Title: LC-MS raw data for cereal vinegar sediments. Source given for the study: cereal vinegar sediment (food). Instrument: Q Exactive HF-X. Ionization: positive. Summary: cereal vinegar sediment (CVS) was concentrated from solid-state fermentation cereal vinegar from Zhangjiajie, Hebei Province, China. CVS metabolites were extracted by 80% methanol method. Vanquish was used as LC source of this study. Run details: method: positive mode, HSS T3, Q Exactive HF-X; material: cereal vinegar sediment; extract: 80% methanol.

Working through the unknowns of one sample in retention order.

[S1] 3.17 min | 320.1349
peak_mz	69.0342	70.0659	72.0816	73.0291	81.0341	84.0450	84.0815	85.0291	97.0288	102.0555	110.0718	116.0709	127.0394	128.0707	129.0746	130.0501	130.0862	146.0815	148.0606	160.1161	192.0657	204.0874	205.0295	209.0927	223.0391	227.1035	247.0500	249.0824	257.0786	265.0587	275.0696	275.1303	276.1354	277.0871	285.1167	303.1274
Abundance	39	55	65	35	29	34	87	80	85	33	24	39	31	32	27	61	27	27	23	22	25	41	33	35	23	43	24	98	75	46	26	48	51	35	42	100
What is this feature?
Small ions: 146.0815 C6H12NO3+, 130.0501 C5H8NO3+, 127.0394 C6H7O3+, 116.0709 C5H10NO2+, 110.0718 C5H8N3+, 102.0555 C4H8NO2+, 97.0288 C5H5O2+, 85.0291 C4H5O2+, 84.0815 C5H10N+, 84.0450 C4H6NO+, 81.0341 C5H5O+, 73.0291 C3H5O2+, 72.0816 C4H10N+, 70.0659 C4H8N+, 69.0342 C4H5O+. Often a marker: 110.0718 (histidine immonium), 84.0815 (lysine or pipecolate immonium), 84.0450 (glutamate or glutamine fragment); isomers are possible. No confident formula. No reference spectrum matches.

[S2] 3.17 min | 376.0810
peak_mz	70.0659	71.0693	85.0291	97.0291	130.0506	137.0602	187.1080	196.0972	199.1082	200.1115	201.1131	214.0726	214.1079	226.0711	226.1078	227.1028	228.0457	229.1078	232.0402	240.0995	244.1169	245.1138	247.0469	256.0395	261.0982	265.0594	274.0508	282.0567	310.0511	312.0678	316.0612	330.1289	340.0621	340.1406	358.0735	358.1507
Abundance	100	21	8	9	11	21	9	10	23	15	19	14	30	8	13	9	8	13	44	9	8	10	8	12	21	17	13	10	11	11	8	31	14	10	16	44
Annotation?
Losses from the precursor: H2O to 358.0735, 2 H2O to 340.0621, CH2O2 + H2O to 312.0678. Small ions: 130.0506 C5H8NO3+, 97.0291 C5H5O2+, 85.0291 C4H5O2+, 70.0659 C4H8N+. Often a marker: 70.0659 (proline immonium); isomers are possible. No confident formula. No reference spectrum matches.

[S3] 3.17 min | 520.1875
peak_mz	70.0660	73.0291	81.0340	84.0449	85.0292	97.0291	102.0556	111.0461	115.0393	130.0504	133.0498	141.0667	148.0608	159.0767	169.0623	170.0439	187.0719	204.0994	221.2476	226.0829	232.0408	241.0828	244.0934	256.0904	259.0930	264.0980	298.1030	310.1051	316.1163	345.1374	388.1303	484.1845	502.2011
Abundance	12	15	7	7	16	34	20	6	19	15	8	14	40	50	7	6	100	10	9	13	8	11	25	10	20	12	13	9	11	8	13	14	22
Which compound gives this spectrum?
Small ions: 159.0767 C6H11N2O3+, 141.0667 C6H9N2O2+, 130.0504 C5H8NO3+, 115.0393 C5H7O3+, 102.0556 C4H8NO2+, 97.0291 C5H5O2+, 85.0292 C4H5O2+, 84.0449 C4H6NO+, 81.0340 C5H5O+, 73.0291 C3H5O2+, 70.0660 C4H8N+. Formula candidates: C28H27FN3O6+ 0.12. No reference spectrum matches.

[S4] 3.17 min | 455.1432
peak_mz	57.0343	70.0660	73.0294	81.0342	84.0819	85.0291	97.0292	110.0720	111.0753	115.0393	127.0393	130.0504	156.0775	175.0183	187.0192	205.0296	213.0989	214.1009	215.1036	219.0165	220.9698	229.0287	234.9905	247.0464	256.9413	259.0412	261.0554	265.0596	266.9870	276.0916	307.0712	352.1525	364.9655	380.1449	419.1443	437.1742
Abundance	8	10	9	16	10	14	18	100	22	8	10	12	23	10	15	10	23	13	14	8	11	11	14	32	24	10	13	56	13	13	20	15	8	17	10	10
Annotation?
Small ions: 156.0775 C6H10N3O2+, 130.0504 C5H8NO3+, 127.0393 C6H7O3+, 115.0393 C5H7O3+, 110.0720 C5H8N3+, 97.0292 C5H5O2+, 85.0291 C4H5O2+, 81.0342 C5H5O+, 57.0343 C3H5O+. Often a marker: 110.0720 (histidine immonium); isomers are possible. Formula candidates: C17H24N6O7P+ 0.16. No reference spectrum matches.

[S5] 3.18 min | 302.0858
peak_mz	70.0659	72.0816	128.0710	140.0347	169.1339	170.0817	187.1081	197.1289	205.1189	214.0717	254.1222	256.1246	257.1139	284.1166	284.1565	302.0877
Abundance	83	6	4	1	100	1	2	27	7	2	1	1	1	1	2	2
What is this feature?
Small ions: 72.0816 C4H10N+, 70.0659 C4H8N+. Often a marker: 70.0659 (proline immonium); isomers are possible. No confident formula. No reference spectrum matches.

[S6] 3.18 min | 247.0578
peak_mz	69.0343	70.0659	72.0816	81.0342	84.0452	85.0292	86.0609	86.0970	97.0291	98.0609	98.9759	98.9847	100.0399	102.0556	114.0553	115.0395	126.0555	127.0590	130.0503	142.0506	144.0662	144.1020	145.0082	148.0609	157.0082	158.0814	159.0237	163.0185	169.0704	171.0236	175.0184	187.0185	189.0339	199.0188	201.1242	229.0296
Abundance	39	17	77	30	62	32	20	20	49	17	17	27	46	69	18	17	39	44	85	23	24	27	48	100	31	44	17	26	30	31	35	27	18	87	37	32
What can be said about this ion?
Small ions: 144.0662 C6H10NO3+, 142.0506 C6H8NO3+, 130.0503 C5H8NO3+, 126.0555 C6H8NO2+, 115.0395 C5H7O3+, 114.0553 C5H8NO2+, 102.0556 C4H8NO2+, 100.0399 C4H6NO2+, 97.0291 C5H5O2+, 86.0970 C5H12N+, 86.0609 C4H8NO+, 85.0292 C4H5O2+, 84.0452 C4H6NO+, 81.0342 C5H5O+, 69.0343 C4H5O+. Often a marker: 86.0970 (leucine or isoleucine immonium), 84.0452 (glutamate or glutamine fragment); isomers are possible. No confident formula. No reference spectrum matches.

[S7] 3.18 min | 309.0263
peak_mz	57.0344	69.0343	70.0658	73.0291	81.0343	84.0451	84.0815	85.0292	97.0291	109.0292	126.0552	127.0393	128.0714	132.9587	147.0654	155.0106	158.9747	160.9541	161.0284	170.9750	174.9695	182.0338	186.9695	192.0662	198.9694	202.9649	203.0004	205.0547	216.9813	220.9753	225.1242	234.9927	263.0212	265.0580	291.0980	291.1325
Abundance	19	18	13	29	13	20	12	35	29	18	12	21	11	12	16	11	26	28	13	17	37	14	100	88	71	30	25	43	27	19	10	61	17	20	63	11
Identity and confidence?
Losses from the precursor: CH2O2 to 263.0212. Small ions: 127.0393 C6H7O3+, 109.0292 C6H5O2+, 97.0291 C5H5O2+, 85.0292 C4H5O2+, 84.0815 C5H10N+, 84.0451 C4H6NO+, 81.0343 C5H5O+, 73.0291 C3H5O2+, 70.0658 C4H8N+, 69.0343 C4H5O+. Often a marker: 84.0451 (glutamate or glutamine fragment); isomers are possible. No confident formula. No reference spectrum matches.

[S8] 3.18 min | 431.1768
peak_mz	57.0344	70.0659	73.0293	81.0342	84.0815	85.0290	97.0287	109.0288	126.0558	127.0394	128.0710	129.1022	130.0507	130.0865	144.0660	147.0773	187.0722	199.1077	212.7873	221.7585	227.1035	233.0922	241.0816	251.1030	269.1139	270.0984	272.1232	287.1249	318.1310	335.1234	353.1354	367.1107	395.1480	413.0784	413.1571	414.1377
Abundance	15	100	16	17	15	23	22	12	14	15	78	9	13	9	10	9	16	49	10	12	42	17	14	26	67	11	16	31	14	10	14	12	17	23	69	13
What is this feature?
Tentative composition C17H27N4O9+. Confidence 0.56.
Peak assignments: 57.0344 C3H5O+; 70.0659 C4H8N+; 73.0293 C3H5O2+; 81.0342 C5H5O+; 84.0815 C5H10N+; 85.0290 C4H5O2+; 97.0287 C5H5O2+; 109.0288 C6H5O2+; 126.0558 C6H8NO2+; 127.0394 C6H7O3+; 128.0710 C6H10NO2+; 129.1022 C6H13N2O+; 130.0507 C5H8NO3+; 130.0865 C6H12NO2+; 144.0660 C6H10NO3+; 147.0773 C5H11N2O3+; 187.0722 C7H11N2O4+; 199.1077 C9H15N2O3+; 227.1035 C10H15N2O4+; 233.0922 C12H13N2O3+; 251.1030 C12H15N2O4+; 269.1139 C12H17N2O5+; 270.0984 C12H16NO6+; 287.1249 C12H19N2O6+; 318.1310 C12H20N3O7+; 353.1354 C16H21N2O7+ (CH6N2O2 lost)

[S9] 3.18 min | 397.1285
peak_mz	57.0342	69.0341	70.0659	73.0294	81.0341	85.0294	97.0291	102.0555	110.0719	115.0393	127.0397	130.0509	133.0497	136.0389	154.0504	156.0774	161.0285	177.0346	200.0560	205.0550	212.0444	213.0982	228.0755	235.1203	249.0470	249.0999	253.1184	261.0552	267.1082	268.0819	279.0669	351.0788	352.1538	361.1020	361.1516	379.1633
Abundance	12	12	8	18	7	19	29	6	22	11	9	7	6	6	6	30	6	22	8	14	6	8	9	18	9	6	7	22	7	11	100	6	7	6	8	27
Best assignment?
Small ions: 156.0774 C6H10N3O2+, 154.0504 C7H8NO3+, 130.0509 C5H8NO3+, 127.0397 C6H7O3+, 115.0393 C5H7O3+, 110.0719 C5H8N3+, 102.0555 C4H8NO2+, 97.0291 C5H5O2+, 85.0294 C4H5O2+, 81.0341 C5H5O+, 70.0659 C4H8N+, 69.0341 C4H5O+, 57.0342 C3H5O+. Often a marker: 110.0719 (histidine immonium); isomers are possible. Formula candidates: C15H21N6O5S+ 0.32. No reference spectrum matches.

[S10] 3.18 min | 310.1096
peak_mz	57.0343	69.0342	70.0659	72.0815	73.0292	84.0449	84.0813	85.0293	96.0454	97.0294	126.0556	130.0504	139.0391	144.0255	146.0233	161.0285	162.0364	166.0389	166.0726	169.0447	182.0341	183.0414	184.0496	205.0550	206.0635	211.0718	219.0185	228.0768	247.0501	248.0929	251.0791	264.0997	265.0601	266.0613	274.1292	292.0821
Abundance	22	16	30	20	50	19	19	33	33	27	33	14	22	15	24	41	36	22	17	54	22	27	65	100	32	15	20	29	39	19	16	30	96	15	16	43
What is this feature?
Reads as calcium adduct ion (CaC11H25NO4Cl+). Confidence 0.55.

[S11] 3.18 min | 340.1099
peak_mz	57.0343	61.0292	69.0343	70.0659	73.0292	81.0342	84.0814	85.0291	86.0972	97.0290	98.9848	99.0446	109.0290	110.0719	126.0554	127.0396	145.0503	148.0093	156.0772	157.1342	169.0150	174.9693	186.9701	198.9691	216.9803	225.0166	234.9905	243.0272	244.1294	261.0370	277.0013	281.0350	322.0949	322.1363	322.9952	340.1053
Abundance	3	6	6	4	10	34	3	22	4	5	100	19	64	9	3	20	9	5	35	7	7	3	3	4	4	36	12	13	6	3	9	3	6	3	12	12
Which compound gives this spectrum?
Small ions: 156.0772 C6H10N3O2+, 127.0396 C6H7O3+, 110.0719 C5H8N3+, 109.0290 C6H5O2+, 99.0446 C5H7O2+, 97.0290 C5H5O2+, 85.0291 C4H5O2+, 81.0342 C5H5O+, 73.0292 C3H5O2+, 69.0343 C4H5O+, 61.0292 C2H5O2+. No confident formula. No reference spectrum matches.

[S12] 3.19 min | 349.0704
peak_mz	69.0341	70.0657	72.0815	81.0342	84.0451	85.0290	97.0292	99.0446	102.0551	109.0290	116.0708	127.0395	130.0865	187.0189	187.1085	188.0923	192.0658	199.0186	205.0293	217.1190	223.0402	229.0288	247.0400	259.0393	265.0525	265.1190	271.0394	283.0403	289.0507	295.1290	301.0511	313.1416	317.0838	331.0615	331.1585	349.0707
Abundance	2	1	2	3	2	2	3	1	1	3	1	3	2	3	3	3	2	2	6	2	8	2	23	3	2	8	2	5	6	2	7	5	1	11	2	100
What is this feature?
Losses from the precursor: H2O to 331.0615, C2H4O2 to 289.0507, C6H10O5 to 187.0189. Small ions: 130.0865 C6H12NO2+, 127.0395 C6H7O3+, 116.0708 C5H10NO2+, 109.0290 C6H5O2+, 102.0551 C4H8NO2+, 99.0446 C5H7O2+, 97.0292 C5H5O2+, 85.0290 C4H5O2+, 84.0451 C4H6NO+, 81.0342 C5H5O+, 72.0815 C4H10N+, 70.0657 C4H8N+, 69.0341 C4H5O+. No confident formula. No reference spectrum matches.

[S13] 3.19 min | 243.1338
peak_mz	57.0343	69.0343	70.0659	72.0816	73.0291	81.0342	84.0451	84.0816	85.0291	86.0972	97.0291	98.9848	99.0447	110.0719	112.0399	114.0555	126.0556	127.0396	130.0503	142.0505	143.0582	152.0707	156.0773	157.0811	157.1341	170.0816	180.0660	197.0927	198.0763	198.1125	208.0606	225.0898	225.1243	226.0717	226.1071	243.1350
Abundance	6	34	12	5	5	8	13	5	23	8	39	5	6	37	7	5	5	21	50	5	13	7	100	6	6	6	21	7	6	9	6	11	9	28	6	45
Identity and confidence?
The ion is C11H19N2O4+. Class: Carboxylic acids and derivatives. Confidence 0.99.
Peak assignments: 57.0343 C3H5O+; 69.0343 C4H5O+; 70.0659 C4H8N+; 72.0816 C4H10N+; 73.0291 C3H5O2+; 81.0342 C5H5O+; 84.0451 C4H6NO+; 84.0816 C5H10N+; 85.0291 C4H5O2+; 86.0972 C5H12N+; 97.0291 C5H5O2+; 99.0447 C5H7O2+; 112.0399 C5H6NO2+; 114.0555 C5H8NO2+; 126.0556 C6H8NO2+; 127.0396 C6H7O3+; 130.0503 C5H8NO3+; 142.0505 C6H8NO3+; 152.0707 C8H10NO2+ (C3H9NO2 lost); 157.1341 C8H17N2O+ (C3H2O3 lost); 170.0816 C8H12NO3+ (C3H7NO lost); 180.0660 C9H10NO3+ (C2H9NO lost); 197.0927 C9H13N2O3+ (C2H6O lost); 198.0763 C9H12NO4+ (C2H7N lost); 198.1125 C10H16NO3+ (CH3NO lost); 225.1243 C11H17N2O3+ (H2O lost); 243.1350 precursor

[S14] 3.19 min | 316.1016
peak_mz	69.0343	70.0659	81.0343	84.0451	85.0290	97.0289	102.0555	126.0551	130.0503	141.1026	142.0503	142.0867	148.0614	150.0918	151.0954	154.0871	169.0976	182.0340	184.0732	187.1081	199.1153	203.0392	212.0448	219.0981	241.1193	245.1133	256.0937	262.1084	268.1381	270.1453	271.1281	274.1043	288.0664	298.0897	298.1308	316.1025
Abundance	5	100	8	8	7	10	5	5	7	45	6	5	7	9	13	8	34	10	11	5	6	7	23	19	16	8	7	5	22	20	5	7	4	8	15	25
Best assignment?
Small ions: 169.0976 C8H13N2O2+, 154.0871 C8H12NO2+, 150.0918 C9H12NO+, 148.0614 C5H10NO4+, 142.0867 C7H12NO2+, 142.0503 C6H8NO3+, 141.1026 C7H13N2O+, 130.0503 C5H8NO3+, 102.0555 C4H8NO2+, 97.0289 C5H5O2+, 85.0290 C4H5O2+, 84.0451 C4H6NO+, 81.0343 C5H5O+, 70.0659 C4H8N+. Often a marker: 70.0659 (proline immonium); isomers are possible. Formula candidates: C12H15N5NaO4+ 0.11. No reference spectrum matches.

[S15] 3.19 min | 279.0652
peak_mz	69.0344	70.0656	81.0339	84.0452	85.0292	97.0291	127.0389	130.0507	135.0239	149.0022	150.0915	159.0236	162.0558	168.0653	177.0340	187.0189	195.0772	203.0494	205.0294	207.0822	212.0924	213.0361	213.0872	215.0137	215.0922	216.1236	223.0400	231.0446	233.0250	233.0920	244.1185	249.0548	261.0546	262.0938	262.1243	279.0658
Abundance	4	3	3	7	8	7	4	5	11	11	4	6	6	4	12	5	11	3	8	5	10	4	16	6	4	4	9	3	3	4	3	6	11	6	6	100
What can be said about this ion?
Reads as calcium adduct ion (CaC11H15N2O4+). Confidence 0.56.

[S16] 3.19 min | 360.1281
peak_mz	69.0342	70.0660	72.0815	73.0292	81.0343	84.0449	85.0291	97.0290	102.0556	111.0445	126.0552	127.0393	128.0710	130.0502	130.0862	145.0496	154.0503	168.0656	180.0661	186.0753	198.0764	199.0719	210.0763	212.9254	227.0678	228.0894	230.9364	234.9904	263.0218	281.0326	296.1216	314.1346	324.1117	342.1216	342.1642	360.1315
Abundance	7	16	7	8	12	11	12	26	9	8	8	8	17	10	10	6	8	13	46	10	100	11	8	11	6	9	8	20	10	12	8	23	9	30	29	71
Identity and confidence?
Losses from the precursor: C6H10O5 to 198.0764, C6H12O6 to 180.0661. Small ions: 154.0503 C7H8NO3+, 130.0502 C5H8NO3+, 128.0710 C6H10NO2+, 127.0393 C6H7O3+, 126.0552 C6H8NO2+, 111.0445 C6H7O2+, 102.0556 C4H8NO2+, 97.0290 C5H5O2+, 85.0291 C4H5O2+, 84.0449 C4H6NO+, 81.0343 C5H5O+, 73.0292 C3H5O2+, 72.0815 C4H10N+, 70.0660 C4H8N+, 69.0342 C4H5O+. Often a marker: 70.0660 (proline immonium); isomers are possible. No confident formula. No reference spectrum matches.
